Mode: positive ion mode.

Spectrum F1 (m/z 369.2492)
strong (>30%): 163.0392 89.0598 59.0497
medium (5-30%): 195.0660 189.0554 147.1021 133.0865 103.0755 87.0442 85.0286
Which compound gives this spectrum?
Ion formula C17H37O8+; adduct and structure open. This ion alone may not settle the call. Confidence 0.90. tR 2.8 min.
Peaks: m/z 147.1021 C7H15O3+ | m/z 133.0865 C6H13O3+ | m/z 103.0755 C5H11O2+ | m/z 89.0598 C4H9O2+ | m/z 87.0442 C4H7O2+ | m/z 85.0286 C4H5O2+ | m/z 59.0497 C3H7O+

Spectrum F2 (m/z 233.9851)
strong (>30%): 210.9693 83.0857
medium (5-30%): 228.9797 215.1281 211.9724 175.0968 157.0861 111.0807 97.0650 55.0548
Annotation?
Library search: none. Formula: undetermined. tR 3.0 min.

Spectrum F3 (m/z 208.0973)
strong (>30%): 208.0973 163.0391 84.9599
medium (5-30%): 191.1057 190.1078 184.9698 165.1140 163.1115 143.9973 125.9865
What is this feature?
Probably not a sample metabolite as such: calcium adduct ion, CaC5H18N3O3+. Confidence 0.54. tR 3.1 min.

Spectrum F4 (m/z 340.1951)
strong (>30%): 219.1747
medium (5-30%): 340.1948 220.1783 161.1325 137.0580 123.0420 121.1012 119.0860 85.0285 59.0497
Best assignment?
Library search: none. Tentative formulas, best first: C18H30NO3S+ 0.14. By mass alone: 161.1325 C12H17+, 121.1012 C9H13+, 119.0860 C9H11+, 85.0285 C4H5O2+, 59.0497 C3H7O+. tR 3.8 min.

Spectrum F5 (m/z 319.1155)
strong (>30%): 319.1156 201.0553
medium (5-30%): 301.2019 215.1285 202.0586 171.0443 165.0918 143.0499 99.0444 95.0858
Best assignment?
Ion formula probably C15H20NaO6+. Confidence 0.56. tR 3.8 min.
Peaks: m/z 319.1156 precursor | m/z 215.1285 C11H19O4+ | m/z 201.0553 C12H9O3+ | m/z 171.0443 C11H7O2+ | m/z 165.0918 C10H13O2+ | m/z 143.0499 C10H7O+ | m/z 99.0444 C5H7O2+ | m/z 95.0858 C7H11+

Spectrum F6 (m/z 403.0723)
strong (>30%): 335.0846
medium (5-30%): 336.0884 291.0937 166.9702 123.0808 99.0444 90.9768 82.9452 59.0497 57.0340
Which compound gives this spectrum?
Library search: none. Formula: undetermined. By mass alone: 123.0808 C8H11O+, 99.0444 C5H7O2+, 59.0497 C3H7O+, 57.0340 C3H5O+. tR 4.5 min.

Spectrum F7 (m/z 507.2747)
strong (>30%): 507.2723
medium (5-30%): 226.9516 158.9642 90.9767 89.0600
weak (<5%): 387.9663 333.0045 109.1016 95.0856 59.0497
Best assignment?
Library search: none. Formula: undetermined. By mass alone: 109.1016 C8H13+, 95.0856 C7H11+, 89.0600 C4H9O2+, 59.0497 C3H7O+. tR 6.2 min.

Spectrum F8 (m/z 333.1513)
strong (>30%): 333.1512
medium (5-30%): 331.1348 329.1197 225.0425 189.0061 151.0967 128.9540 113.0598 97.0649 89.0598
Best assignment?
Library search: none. Formula: undetermined. By mass alone: 151.0967 C6H15O4+, 113.0598 C6H9O2+, 97.0649 C6H9O+, 89.0598 C4H9O2+. tR 6.3 min.

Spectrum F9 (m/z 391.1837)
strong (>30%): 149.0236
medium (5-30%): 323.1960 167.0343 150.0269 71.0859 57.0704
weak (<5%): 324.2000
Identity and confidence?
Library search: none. Formula: undetermined. By mass alone: 71.0859 C5H11+, 57.0704 C4H9+. tR 6.3 min.

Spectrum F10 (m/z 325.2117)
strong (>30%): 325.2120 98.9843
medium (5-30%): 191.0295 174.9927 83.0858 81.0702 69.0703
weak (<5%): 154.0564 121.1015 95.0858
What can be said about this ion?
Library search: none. Formula: undetermined. By mass alone: 83.0858 C6H11+, 81.0702 C6H9+, 69.0703 C5H9+. tR 6.6 min.

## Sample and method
Organism: Homo sapiens
MS platform: Q Exactive
Study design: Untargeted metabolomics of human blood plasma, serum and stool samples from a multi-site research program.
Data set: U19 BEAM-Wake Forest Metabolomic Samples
Tags: Serum, Plasma, Fecal
